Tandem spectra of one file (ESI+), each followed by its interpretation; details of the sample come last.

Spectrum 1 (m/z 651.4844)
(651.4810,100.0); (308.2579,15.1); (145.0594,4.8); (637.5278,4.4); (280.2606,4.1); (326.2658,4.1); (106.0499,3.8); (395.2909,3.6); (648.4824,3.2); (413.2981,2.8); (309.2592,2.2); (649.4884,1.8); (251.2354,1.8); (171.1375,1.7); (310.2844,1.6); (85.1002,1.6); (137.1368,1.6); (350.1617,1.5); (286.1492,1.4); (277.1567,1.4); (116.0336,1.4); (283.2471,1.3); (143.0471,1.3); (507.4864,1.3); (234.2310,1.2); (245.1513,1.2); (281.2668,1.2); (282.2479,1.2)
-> Small ions: 171.1375 C10H19O2+, 116.0336 C4H6NO3+, 106.0499 C3H8NO3+, 85.1002 C6H13+. Retention time: 473 s.

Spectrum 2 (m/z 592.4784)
(227.2003,100.0) C14H27O2+; (199.1685,96.1) C12H23O2+; (255.2305,33.2) C16H31O2+; (171.1372,27.7) C10H19O2+; (228.2030,17.4); (200.1701,9.4); (592.4824,8.0) precursor; (256.2308,5.5); (172.1443,3.1)
-> Likely formula C32H62O8 ([M+NH4]+, ion C32H66NO8+). This scan alone may not settle the call. Estimated probability 0.81. Retention time: 436 s.
Chance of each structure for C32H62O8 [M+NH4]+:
  16% CCCCCCCCCCCCCC(=O)OCCOCCOCCOCCOCCOC(=O)CCCCCCC (in silico)
  3% CCCCCCCCCCCC(=O)OCCOCCOCCOCCOCCOC(=O)CCCCCCCCC
  81% not listed

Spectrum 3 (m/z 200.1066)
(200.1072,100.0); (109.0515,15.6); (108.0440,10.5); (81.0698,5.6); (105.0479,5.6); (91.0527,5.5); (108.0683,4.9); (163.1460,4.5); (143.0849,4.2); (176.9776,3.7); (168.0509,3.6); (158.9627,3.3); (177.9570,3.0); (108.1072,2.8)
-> Likely formula C13H13NO ([M+H]+, ion C13H14NO+). Retention time: 208 s.

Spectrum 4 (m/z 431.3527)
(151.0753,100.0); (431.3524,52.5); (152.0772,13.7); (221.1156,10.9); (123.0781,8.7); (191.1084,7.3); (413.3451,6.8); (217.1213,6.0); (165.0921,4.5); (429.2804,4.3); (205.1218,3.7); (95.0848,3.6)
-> Candidate ion formulas, none certain: C28H47O3+ 0.89. The first would be C28H46O3 as [M+H]+. Assuming C28H47O3+: fragments: 221.1156 C13H17O3+, 217.1213 C14H17O2+, 151.0753 C9H11O2+. Retention time: 315 s.

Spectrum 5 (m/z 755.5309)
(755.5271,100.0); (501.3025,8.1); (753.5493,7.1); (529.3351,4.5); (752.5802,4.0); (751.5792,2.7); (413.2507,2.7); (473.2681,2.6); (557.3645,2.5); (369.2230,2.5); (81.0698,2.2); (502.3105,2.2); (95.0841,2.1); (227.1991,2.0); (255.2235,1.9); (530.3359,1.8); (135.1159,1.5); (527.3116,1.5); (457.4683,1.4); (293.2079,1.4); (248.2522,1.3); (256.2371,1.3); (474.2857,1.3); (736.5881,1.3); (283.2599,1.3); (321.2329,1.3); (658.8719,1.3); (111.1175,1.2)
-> Small ions: 135.1159 C10H15+, 81.0698 C6H9+. Retention time: 472 s.

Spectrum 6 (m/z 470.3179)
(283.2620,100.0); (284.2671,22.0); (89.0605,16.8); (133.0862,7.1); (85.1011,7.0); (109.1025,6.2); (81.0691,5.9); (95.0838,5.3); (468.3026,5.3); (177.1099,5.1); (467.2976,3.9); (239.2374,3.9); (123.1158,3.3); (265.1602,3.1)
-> Small ions: 133.0862 C6H13O3+, 85.1011 C6H13+, 81.0691 C6H9+. Retention time: 314 s.

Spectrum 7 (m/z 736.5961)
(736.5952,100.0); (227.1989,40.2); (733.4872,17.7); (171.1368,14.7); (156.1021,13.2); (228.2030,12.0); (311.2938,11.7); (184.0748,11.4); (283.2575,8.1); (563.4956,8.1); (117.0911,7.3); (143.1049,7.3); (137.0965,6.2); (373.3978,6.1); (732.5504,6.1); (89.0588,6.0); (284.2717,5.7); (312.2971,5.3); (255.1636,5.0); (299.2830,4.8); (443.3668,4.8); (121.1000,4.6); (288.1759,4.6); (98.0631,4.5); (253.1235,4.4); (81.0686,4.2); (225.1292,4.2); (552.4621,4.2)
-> Small ions: 156.1021 C8H14NO2+, 117.0911 C6H13O2+, 89.0588 C4H9O2+. Retention time: 450 s.

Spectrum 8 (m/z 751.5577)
(199.1687,100.0) C12H23O2+; (227.1998,97.6) C14H27O2+; (171.1372,33.1) C10H19O2+; (255.2309,33.1) C16H31O2+; (228.2043,14.2); (200.1717,11.8); (256.2333,5.9); (172.1410,3.8)
-> Ion formula probably C40H79O12+. This ion alone may not settle the call. Estimated probability 0.79. Retention time: 400 s.

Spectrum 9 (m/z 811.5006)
(811.5039,100.0) precursor; (199.1693,7.9) C12H23O2+; (807.5445,2.7); (200.1743,2.0); (89.0598,1.9) C4H9O2+; (639.3612,1.3); (808.5436,1.0); (133.0872,0.8); (808.4677,0.7); (691.3234,0.7); (791.5206,0.7); (214.1177,0.6); (133.0607,0.6); (377.1961,0.5) C21H29O6+; (807.9316,0.5); (790.5131,0.5)
-> Tentatively CCCCCCCCCC(=O)OCCOCCOCCOCCOCCOCCOCCOCCOCCOCCOCCOCCOCCOCCO (C38H76O16, [M+Na]+). Estimated probability 0.65. Retention time: 216 s.
Chance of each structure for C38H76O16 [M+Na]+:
  65% CCCCCCCCCC(=O)OCCOCCOCCOCCOCCOCCOCCOCCOCCOCCOCCOCCOCCOCCO
  35% not listed

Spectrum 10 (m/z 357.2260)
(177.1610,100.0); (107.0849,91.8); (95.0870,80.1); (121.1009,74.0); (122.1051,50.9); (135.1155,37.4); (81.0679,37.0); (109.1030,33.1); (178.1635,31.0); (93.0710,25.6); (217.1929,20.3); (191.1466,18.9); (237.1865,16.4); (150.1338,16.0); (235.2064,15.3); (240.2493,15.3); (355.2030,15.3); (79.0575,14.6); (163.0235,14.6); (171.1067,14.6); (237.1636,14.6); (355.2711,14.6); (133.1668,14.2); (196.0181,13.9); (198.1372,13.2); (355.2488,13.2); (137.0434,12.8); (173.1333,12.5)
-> Ion formula probably C19H33O6+. This scan alone may not settle the call. Retention time: 227 s.

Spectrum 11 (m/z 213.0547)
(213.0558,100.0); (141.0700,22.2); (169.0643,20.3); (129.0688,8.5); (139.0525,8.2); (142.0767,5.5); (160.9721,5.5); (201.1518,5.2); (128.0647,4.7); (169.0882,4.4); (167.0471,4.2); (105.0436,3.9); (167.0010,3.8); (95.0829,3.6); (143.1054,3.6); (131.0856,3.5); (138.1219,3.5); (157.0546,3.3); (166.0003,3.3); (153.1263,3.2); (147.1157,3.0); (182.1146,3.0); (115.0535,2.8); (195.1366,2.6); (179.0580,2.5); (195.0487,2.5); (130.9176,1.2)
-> Precursor loses CO2 to 169.0643. Small ions: 141.0700 C11H9+, 115.0535 C9H7+, 105.0436 C6H5N2+. Candidate ion formulas, none certain: C13H9O3+ 0.45. Retention time: 190 s.

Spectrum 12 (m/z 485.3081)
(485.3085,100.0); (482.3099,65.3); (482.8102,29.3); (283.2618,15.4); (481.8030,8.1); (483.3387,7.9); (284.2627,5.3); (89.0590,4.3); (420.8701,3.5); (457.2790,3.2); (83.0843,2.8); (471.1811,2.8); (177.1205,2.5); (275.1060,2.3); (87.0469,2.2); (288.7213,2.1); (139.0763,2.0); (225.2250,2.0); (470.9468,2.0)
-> Ion formula probably C24H46NaO8+. This scan alone may not settle the call. Retention time: 313 s.

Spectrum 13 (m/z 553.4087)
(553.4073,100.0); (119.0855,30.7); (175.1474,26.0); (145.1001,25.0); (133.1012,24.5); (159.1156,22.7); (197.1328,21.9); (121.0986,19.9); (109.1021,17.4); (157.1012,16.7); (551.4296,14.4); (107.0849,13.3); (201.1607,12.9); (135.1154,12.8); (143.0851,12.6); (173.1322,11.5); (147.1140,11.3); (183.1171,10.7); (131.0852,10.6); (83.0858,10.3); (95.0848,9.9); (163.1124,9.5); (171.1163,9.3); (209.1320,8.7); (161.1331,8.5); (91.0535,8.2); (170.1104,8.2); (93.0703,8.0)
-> Small ions: 173.1322 C13H17+, 171.1163 C13H15+, 157.1012 C12H13+, 145.1001 C11H13+, 143.0851 C11H11+, 133.1012 C10H13+, 131.0852 C10H11+, 119.0855 C9H11+, 107.0849 C8H11+, 95.0848 C7H11+, 93.0703 C7H9+, 91.0535 C7H7+, 83.0858 C6H11+. Possible markers: 91.0535 (benzyl or tropylium). Retention time: 450 s.

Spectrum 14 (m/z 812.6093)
(255.2314,100.0) C16H31O2+; (171.1374,85.3) C10H19O2+; (812.6092,70.8) precursor; (256.2364,13.2); (172.1399,8.5); (227.1989,4.6) C14H27O2+; (303.2140,3.7); (199.1691,3.4)
-> Likely formula C42H82O13 ([M+NH4]+, ion C42H86NO13+). Estimated probability 0.90. Retention time: 396 s.
Chance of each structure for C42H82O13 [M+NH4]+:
  32% CCCCCCCCCCCC(=O)OCCOCCOCCOCCOCCOCCOCCOCCOCCOCCOC(=O)CCCCCCCCC
  9% CCCCCCCCCCCCCC(=O)OCCOCCOCCOCCOCCOCCOCCOCCOCCOCCOC(=O)CCCCCCC (in silico)
  59% not listed

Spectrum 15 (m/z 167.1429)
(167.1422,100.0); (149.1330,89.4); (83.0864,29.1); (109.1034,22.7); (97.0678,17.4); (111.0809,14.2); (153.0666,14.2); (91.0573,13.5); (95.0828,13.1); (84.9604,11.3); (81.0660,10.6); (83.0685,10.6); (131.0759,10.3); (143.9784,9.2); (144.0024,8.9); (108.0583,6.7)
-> Composition C11H19O+; not identified further. Retention time: 177 s.

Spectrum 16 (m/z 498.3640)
(199.1691,100.0) C12H23O2+; (200.1724,16.1); (481.3323,7.1); (173.1330,6.0); (89.0601,5.8) C4H9O2+; (161.1314,5.5) C12H17+; (133.0859,4.9) C6H13O3+; (453.3409,4.9) C23H49O8+ (loss of CH3NO); (201.1646,4.4); (171.1164,3.8); (111.0804,3.6); (189.1615,3.0)
-> Tentatively CCCCCCCCCC(=O)OCCOCCOCCOCCOCCOCCOCCO (C24H48O9, [M+NH4]+). Estimated probability 0.68. Retention time: 223 s.
Chance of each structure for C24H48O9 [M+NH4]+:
  68% CCCCCCCCCC(=O)OCCOCCOCCOCCOCCOCCOCCO
  32% not listed

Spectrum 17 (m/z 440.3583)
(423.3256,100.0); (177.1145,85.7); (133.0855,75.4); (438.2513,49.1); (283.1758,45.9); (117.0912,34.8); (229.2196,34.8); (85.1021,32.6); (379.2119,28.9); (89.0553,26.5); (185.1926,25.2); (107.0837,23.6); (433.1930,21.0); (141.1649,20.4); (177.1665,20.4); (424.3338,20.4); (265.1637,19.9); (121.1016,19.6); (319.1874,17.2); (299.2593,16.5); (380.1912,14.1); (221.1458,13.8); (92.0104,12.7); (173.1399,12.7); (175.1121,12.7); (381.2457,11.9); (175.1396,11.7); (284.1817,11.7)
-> Ion formula probably C22H50NO7+. Retention time: 237 s.

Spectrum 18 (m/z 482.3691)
(227.2005,100.0) C14H27O2+; (228.2042,13.5); (465.3421,4.3) C24H49O8+ (loss of NH3)
-> Likely CCCCCCCCCCCC(=O)OCCOCCOCCOCCOCCOCCO or a close isomer (C24H48O8, [M+NH4]+). Estimated probability 0.77. Retention time: 260 s.
Chance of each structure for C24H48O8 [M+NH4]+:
  77% CCCCCCCCCCCC(=O)OCCOCCOCCOCCOCCOCCO
  23% not listed

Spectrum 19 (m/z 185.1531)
(149.1322,100.0) C11H17+ (loss of 2 H2O); (167.1439,95.9); (83.0857,40.5) C6H11+; (97.0643,27.7) C6H9O+ (loss of C5H12O); (125.1302,17.1); (185.1550,16.1) precursor; (157.1432,15.2); (81.0716,13.7); (111.0865,12.3); (122.1065,10.6); (107.0869,10.5); (95.0851,10.2) C7H11+ (loss of C4H10O2); (109.0990,10.0); (93.0665,9.2); (125.0973,8.9); (115.0780,8.7); (162.0738,7.7); (178.9955,6.8); (179.9871,6.8); (116.9762,6.6); (142.1604,6.1); (98.9017,5.6); (126.1378,5.5); (117.0484,5.3); (161.0590,5.2); (167.1134,5.0); (123.1133,4.8); (134.9759,4.8)
-> [M+H]+ of C11H20O2; a weak lead is delta-Undecalactone, CCCCCCC1CCCC(=O)O1 or something close to it. This scan alone may not settle the call. Estimated probability 0.69. Retention time: 177 s.
Chance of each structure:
  22% delta-Undecalactone, CCCCCCC1CCCC(=O)O1 as [M+H]+
  5% 3S-hydroxy-undecanoic acid, CCCCCCCCC(O)CC(=O)O as [M+H-H2O]+
  5% gamma-Undecalactone, CCCCCCCC1CCC(=O)O1 as [M+H]+
  3% CCCCCCC1(C)CCC(=O)O1 as [M+H]+
  65% not listed

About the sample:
Species: Homo sapiens
Acquired on: maXis
Method: RP C18 LC-MS/MS positive, maXis qTOF
Material: feces (swab extract)
Extract: 90% ethanol
Dataset: AMG 500 antibiotics 09222016
